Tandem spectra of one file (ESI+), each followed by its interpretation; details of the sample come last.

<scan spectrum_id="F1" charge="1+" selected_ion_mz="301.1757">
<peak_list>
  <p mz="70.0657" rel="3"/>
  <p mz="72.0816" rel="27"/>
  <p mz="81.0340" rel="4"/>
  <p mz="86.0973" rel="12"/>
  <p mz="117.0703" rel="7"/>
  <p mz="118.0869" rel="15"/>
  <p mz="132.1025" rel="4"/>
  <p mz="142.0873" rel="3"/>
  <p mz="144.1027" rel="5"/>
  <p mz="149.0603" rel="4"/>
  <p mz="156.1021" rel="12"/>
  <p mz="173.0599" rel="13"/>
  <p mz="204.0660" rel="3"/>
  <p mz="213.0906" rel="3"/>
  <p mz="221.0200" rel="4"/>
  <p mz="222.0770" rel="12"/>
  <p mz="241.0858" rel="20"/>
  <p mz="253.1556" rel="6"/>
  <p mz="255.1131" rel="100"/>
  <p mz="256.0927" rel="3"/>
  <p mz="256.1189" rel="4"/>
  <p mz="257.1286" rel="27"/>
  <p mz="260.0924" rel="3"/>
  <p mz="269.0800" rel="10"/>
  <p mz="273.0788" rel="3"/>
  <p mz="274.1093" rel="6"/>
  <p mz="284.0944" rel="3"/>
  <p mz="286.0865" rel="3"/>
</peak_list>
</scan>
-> Ion formula probably C14H25N2O5+. This spectrum alone may not be enough to confirm it. RT 10.3 min.

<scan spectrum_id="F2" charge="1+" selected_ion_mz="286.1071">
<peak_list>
  <p mz="69.0704" rel="11" ion="C5H9+"/>
  <p mz="70.0658" rel="18" ion="C4H8N+"/>
  <p mz="86.0970" rel="25"/>
  <p mz="109.0289" rel="17" ion="C6H5O2+"/>
  <p mz="120.0810" rel="21" ion="C8H10N+"/>
  <p mz="144.1026" rel="58"/>
  <p mz="145.1057" rel="46"/>
  <p mz="155.1181" rel="9"/>
  <p mz="156.1219" rel="13"/>
  <p mz="172.0601" rel="23"/>
  <p mz="177.0553" rel="17" ion="C10H9O3+"/>
  <p mz="184.1161" rel="20"/>
  <p mz="188.1075" rel="98" ion="C12H14NO+ (C4H2O3 lost)"/>
  <p mz="212.0538" rel="11"/>
  <p mz="214.1236" rel="34" ion="C14H16NO+ (C2O3 lost)"/>
  <p mz="216.1031" rel="13" ion="C13H14NO2+ (C3H2O2 lost)"/>
  <p mz="240.0659" rel="21" ion="C14H10NO3+ (C2H6O lost)"/>
  <p mz="240.1020" rel="83" ion="C15H14NO2+ (CH2O2 lost)"/>
  <p mz="240.1240" rel="9"/>
  <p mz="240.1596" rel="11"/>
  <p mz="244.0977" rel="100" ion="C14H14NO3+ (C2H2O lost)"/>
  <p mz="245.0990" rel="15"/>
  <p mz="245.1281" rel="28"/>
  <p mz="258.0776" rel="15" ion="C14H12NO4+ (C2H4 lost)"/>
  <p mz="258.1126" rel="87"/>
  <p mz="258.1470" rel="14"/>
  <p mz="263.1077" rel="40"/>
  <p mz="268.1172" rel="57"/>
</peak_list>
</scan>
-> Ion formula probably C16H16NO4+. May be an in-source fragment. RT 10.3 min.

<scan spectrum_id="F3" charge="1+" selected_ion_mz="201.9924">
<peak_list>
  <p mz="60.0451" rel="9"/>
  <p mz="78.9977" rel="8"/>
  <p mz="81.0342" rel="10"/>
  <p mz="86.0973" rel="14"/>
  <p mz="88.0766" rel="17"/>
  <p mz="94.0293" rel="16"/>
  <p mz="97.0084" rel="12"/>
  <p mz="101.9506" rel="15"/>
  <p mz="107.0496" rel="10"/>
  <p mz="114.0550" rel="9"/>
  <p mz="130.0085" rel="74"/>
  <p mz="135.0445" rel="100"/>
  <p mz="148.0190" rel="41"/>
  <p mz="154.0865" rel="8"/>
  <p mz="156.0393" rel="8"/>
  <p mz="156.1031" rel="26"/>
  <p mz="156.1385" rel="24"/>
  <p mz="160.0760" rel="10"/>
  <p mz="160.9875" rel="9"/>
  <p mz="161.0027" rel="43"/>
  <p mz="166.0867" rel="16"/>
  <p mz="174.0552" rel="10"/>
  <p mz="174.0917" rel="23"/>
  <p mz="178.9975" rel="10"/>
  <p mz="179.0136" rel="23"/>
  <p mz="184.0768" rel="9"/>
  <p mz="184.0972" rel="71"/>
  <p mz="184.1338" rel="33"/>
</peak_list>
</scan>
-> Small ions: 94.0293 C5H4NO+, 81.0342 C5H5O+. RT 10.3 min.

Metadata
Source given for the study: cereal vinegar sediment (food)
Mass spectrometer: Q Exactive HF-X
Study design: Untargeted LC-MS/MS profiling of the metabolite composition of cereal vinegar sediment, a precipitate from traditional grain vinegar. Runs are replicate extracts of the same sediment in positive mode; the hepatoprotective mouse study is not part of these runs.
Sample: extract: 80% methanol; material: cereal vinegar sediment; method: positive mode, HSS T3, Q Exactive HF-X
Title: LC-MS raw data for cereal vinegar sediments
Tags: cereal vinegar sediment, LC-MS
MassIVE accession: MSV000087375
